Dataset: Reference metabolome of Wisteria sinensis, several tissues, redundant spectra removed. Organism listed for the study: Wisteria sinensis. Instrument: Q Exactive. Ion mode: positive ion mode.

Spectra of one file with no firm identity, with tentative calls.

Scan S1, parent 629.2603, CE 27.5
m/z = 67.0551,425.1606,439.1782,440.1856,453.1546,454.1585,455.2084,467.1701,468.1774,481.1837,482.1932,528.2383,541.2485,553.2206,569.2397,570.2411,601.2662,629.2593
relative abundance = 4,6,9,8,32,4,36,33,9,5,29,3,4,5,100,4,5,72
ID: Ion formula probably C34H37N4O8+.
Peak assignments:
m/z 629.2593 C34H37N4O8+ (precursor)
m/z 601.2662 C33H37N4O7+ loss of CO
m/z 569.2397 C32H33N4O6+ loss of C2H4O2
m/z 482.1932 C25H28N3O7+
m/z 468.1774 C24H26N3O7+
m/z 467.1701 C26H27O8+
m/z 455.2084 C27H27N4O3+
m/z 453.1546 C25H25O8+
m/z 440.1856 C28H26NO4+
m/z 67.0551 C5H7+

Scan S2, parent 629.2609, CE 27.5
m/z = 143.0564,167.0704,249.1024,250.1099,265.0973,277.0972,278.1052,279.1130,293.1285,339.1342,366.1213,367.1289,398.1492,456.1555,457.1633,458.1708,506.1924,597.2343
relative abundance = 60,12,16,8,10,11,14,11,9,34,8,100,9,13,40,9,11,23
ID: Ion formula probably C34H37N4O8+.
Peak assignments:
m/z 597.2343 C33H33N4O7+ loss of CH4O
m/z 506.1924 C27H28N3O7+
m/z 458.1708 C26H24N3O5+
m/z 457.1633 C26H23N3O5+•
m/z 456.1555 C26H22N3O5+
m/z 398.1492 C24H20N3O3+
m/z 367.1289 C20H19N2O5+
m/z 339.1342 C19H19N2O4+
m/z 293.1285 C18H17N2O2+
m/z 279.1130 C17H15N2O2+
m/z 278.1052 C17H14N2O2+•
m/z 277.0972 C17H13N2O2+
m/z 265.0973 C16H13N2O2+
m/z 249.1024 C16H13N2O+
m/z 167.0704 C9H11O3+
m/z 143.0564 C4H7N4O2+

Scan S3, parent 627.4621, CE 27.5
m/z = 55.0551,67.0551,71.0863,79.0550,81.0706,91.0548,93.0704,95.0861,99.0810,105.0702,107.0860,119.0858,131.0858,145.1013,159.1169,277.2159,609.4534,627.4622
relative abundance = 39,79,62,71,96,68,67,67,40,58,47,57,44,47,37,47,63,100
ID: Ion formula probably C39H63O6+.
Peak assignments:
m/z 627.4622 C39H63O6+ (precursor)
m/z 609.4534 C39H61O5+ loss of H2O
m/z 277.2159 C18H29O2+
m/z 159.1169 C12H15+
m/z 145.1013 C11H13+
m/z 131.0858 C10H11+
m/z 119.0858 C9H11+
m/z 107.0860 C8H11+
m/z 105.0702 C8H9+
m/z 99.0810 C6H11O+
m/z 95.0861 C7H11+
m/z 93.0704 C7H9+
m/z 91.0548 C7H7+
m/z 81.0706 C6H9+
m/z 79.0550 C6H7+
m/z 71.0863 C5H11+
m/z 67.0551 C5H7+
m/z 55.0551 C4H7+

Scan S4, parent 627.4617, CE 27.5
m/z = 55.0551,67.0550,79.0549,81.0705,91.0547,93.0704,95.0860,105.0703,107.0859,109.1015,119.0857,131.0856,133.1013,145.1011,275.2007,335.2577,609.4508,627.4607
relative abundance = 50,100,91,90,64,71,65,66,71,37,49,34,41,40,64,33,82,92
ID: Ion formula probably C39H63O6+.
Peak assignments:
m/z 627.4607 C39H63O6+ (precursor)
m/z 609.4508 C39H61O5+ loss of H2O
m/z 335.2577 C21H35O3+
m/z 275.2007 C18H27O2+
m/z 145.1011 C11H13+
m/z 133.1013 C10H13+
m/z 131.0856 C10H11+
m/z 119.0857 C9H11+
m/z 109.1015 C8H13+
m/z 107.0859 C8H11+
m/z 105.0703 C8H9+
m/z 95.0860 C7H11+
m/z 93.0704 C7H9+
m/z 91.0547 C7H7+
m/z 81.0705 C6H9+
m/z 79.0549 C6H7+
m/z 67.0550 C5H7+
m/z 55.0551 C4H7+

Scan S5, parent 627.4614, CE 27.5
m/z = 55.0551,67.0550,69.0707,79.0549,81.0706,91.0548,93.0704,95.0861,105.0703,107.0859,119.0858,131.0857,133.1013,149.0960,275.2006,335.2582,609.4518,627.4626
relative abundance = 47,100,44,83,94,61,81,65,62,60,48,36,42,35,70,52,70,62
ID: Ion formula probably C39H63O6+.
Peak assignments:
m/z 627.4626 C39H63O6+ (precursor)
m/z 609.4518 C39H61O5+ loss of H2O
m/z 335.2582 C21H35O3+
m/z 275.2006 C18H27O2+
m/z 149.0960 C10H13O+
m/z 133.1013 C10H13+
m/z 131.0857 C10H11+
m/z 119.0858 C9H11+
m/z 107.0859 C8H11+
m/z 105.0703 C8H9+
m/z 95.0861 C7H11+
m/z 93.0704 C7H9+
m/z 91.0548 C7H7+
m/z 81.0706 C6H9+
m/z 79.0549 C6H7+
m/z 69.0707 C5H9+
m/z 67.0550 C5H7+
m/z 55.0551 C4H7+

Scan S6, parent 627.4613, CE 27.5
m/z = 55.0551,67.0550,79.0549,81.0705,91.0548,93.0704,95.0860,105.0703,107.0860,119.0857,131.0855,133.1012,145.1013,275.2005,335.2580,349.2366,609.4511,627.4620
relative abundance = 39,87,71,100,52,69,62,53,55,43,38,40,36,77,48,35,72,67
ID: Ion formula probably C39H63O6+.
Peak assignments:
m/z 627.4620 C39H63O6+ (precursor)
m/z 609.4511 C39H61O5+ loss of H2O
m/z 349.2366 C21H33O4+
m/z 335.2580 C21H35O3+
m/z 275.2005 C18H27O2+
m/z 145.1013 C11H13+
m/z 133.1012 C10H13+
m/z 131.0855 C10H11+
m/z 119.0857 C9H11+
m/z 107.0860 C8H11+
m/z 105.0703 C8H9+
m/z 95.0860 C7H11+
m/z 93.0704 C7H9+
m/z 91.0548 C7H7+
m/z 81.0705 C6H9+
m/z 79.0549 C6H7+
m/z 67.0550 C5H7+
m/z 55.0551 C4H7+

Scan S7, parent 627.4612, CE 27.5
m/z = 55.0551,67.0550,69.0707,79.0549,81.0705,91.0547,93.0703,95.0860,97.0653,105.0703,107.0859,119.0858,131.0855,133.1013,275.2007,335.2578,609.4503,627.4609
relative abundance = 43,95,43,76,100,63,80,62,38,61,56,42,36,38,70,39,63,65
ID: Ion formula probably C39H63O6+.
Peak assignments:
m/z 627.4609 C39H63O6+ (precursor)
m/z 609.4503 C39H61O5+ loss of H2O
m/z 335.2578 C21H35O3+
m/z 275.2007 C18H27O2+
m/z 133.1013 C10H13+
m/z 131.0855 C10H11+
m/z 119.0858 C9H11+
m/z 107.0859 C8H11+
m/z 105.0703 C8H9+
m/z 97.0653 C6H9O+
m/z 95.0860 C7H11+
m/z 93.0703 C7H9+
m/z 91.0547 C7H7+
m/z 81.0705 C6H9+
m/z 79.0549 C6H7+
m/z 69.0707 C5H9+
m/z 67.0550 C5H7+
m/z 55.0551 C4H7+

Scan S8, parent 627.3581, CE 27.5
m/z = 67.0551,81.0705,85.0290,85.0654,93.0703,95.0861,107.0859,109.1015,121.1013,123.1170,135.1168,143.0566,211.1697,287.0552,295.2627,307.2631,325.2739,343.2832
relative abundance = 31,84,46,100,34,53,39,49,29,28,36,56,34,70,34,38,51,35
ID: Small ions: 135.1168 C10H15+, 123.1170 C9H15+, 121.1013 C9H13+, 109.1015 C8H13+, 107.0859 C8H11+, 95.0861 C7H11+, 93.0703 C7H9+, 85.0654 C5H9O+, 85.0290 C4H5O2+. Formula: undetermined. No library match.

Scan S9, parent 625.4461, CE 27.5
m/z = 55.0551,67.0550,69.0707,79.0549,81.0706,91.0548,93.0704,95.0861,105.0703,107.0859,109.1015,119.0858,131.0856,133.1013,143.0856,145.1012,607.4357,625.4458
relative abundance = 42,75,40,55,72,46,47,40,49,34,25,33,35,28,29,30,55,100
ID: Ion formula probably C39H61O6+.
Peak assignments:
m/z 625.4458 C39H61O6+ (precursor)
m/z 607.4357 C39H59O5+ loss of H2O
m/z 145.1012 C11H13+
m/z 143.0856 C11H11+
m/z 133.1013 C10H13+
m/z 131.0856 C10H11+
m/z 119.0858 C9H11+
m/z 109.1015 C8H13+
m/z 107.0859 C8H11+
m/z 105.0703 C8H9+
m/z 95.0861 C7H11+
m/z 93.0704 C7H9+
m/z 91.0548 C7H7+
m/z 81.0706 C6H9+
m/z 79.0549 C6H7+
m/z 69.0707 C5H9+
m/z 67.0550 C5H7+
m/z 55.0551 C4H7+

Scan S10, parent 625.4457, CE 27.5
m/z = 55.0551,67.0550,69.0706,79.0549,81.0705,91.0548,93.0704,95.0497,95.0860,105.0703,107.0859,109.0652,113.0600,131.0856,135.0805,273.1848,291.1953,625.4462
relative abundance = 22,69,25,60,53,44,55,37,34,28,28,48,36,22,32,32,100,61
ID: Ion formula probably C39H61O6+.
Peak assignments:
m/z 625.4462 C39H61O6+ (precursor)
m/z 291.1953 C18H27O3+
m/z 273.1848 C18H25O2+
m/z 135.0805 C9H11O+
m/z 131.0856 C10H11+
m/z 113.0600 C6H9O2+
m/z 109.0652 C7H9O+
m/z 107.0859 C8H11+
m/z 105.0703 C8H9+
m/z 95.0860 C7H11+
m/z 95.0497 C6H7O+
m/z 93.0704 C7H9+
m/z 91.0548 C7H7+
m/z 81.0705 C6H9+
m/z 79.0549 C6H7+
m/z 69.0706 C5H9+
m/z 67.0550 C5H7+
m/z 55.0551 C4H7+

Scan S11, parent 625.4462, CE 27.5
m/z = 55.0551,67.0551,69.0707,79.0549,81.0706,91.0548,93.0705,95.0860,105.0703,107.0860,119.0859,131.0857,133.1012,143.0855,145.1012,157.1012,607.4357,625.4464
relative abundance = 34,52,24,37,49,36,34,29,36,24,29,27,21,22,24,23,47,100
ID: Ion formula probably C39H61O6+.
Peak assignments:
m/z 625.4464 C39H61O6+ (precursor)
m/z 607.4357 C39H59O5+ loss of H2O
m/z 157.1012 C12H13+
m/z 145.1012 C11H13+
m/z 143.0855 C11H11+
m/z 133.1012 C10H13+
m/z 131.0857 C10H11+
m/z 119.0859 C9H11+
m/z 107.0860 C8H11+
m/z 105.0703 C8H9+
m/z 95.0860 C7H11+
m/z 93.0705 C7H9+
m/z 91.0548 C7H7+
m/z 81.0706 C6H9+
m/z 79.0549 C6H7+
m/z 69.0707 C5H9+
m/z 67.0551 C5H7+
m/z 55.0551 C4H7+

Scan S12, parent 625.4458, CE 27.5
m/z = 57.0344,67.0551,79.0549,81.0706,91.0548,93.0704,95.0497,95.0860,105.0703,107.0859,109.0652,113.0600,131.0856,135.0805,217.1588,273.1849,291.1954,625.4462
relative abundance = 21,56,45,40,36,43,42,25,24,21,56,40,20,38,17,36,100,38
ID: Ion formula probably C39H61O6+.
Peak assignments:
m/z 625.4462 C39H61O6+ (precursor)
m/z 291.1954 C18H27O3+
m/z 273.1849 C18H25O2+
m/z 217.1588 C15H21O+
m/z 135.0805 C9H11O+
m/z 131.0856 C10H11+
m/z 113.0600 C6H9O2+
m/z 109.0652 C7H9O+
m/z 107.0859 C8H11+
m/z 105.0703 C8H9+
m/z 95.0860 C7H11+
m/z 95.0497 C6H7O+
m/z 93.0704 C7H9+
m/z 91.0548 C7H7+
m/z 81.0706 C6H9+
m/z 79.0549 C6H7+
m/z 67.0551 C5H7+
m/z 57.0344 C3H5O+

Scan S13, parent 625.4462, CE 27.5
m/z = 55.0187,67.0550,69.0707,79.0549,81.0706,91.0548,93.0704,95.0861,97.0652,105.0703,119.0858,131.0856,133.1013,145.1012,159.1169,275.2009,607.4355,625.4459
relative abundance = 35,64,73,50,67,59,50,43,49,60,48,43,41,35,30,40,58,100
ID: Ion formula probably C39H61O6+.
Peak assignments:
m/z 625.4459 C39H61O6+ (precursor)
m/z 607.4355 C39H59O5+ loss of H2O
m/z 275.2009 C18H27O2+
m/z 159.1169 C12H15+
m/z 145.1012 C11H13+
m/z 133.1013 C10H13+
m/z 131.0856 C10H11+
m/z 119.0858 C9H11+
m/z 105.0703 C8H9+
m/z 97.0652 C6H9O+
m/z 95.0861 C7H11+
m/z 93.0704 C7H9+
m/z 91.0548 C7H7+
m/z 81.0706 C6H9+
m/z 79.0549 C6H7+
m/z 69.0707 C5H9+
m/z 67.0550 C5H7+
m/z 55.0187 C3H3O+

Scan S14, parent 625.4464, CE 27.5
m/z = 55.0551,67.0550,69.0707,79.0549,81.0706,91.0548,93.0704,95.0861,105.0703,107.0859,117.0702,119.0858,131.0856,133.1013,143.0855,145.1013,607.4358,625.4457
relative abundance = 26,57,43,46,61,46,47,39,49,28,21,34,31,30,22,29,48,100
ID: Ion formula probably C39H61O6+.
Peak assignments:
m/z 625.4457 C39H61O6+ (precursor)
m/z 607.4358 C39H59O5+ loss of H2O
m/z 145.1013 C11H13+
m/z 143.0855 C11H11+
m/z 133.1013 C10H13+
m/z 131.0856 C10H11+
m/z 119.0858 C9H11+
m/z 117.0702 C9H9+
m/z 107.0859 C8H11+
m/z 105.0703 C8H9+
m/z 95.0861 C7H11+
m/z 93.0704 C7H9+
m/z 91.0548 C7H7+
m/z 81.0706 C6H9+
m/z 79.0549 C6H7+
m/z 69.0707 C5H9+
m/z 67.0550 C5H7+
m/z 55.0551 C4H7+

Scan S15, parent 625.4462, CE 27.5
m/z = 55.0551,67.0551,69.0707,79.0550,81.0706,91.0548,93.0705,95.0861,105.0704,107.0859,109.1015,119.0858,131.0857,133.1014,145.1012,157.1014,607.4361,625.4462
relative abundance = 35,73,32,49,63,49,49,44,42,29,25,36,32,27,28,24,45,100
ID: Ion formula probably C39H61O6+.
Peak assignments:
m/z 625.4462 C39H61O6+ (precursor)
m/z 607.4361 C39H59O5+ loss of H2O
m/z 157.1014 C12H13+
m/z 145.1012 C11H13+
m/z 133.1014 C10H13+
m/z 131.0857 C10H11+
m/z 119.0858 C9H11+
m/z 109.1015 C8H13+
m/z 107.0859 C8H11+
m/z 105.0704 C8H9+
m/z 95.0861 C7H11+
m/z 93.0705 C7H9+
m/z 91.0548 C7H7+
m/z 81.0706 C6H9+
m/z 79.0550 C6H7+
m/z 69.0707 C5H9+
m/z 67.0551 C5H7+
m/z 55.0551 C4H7+
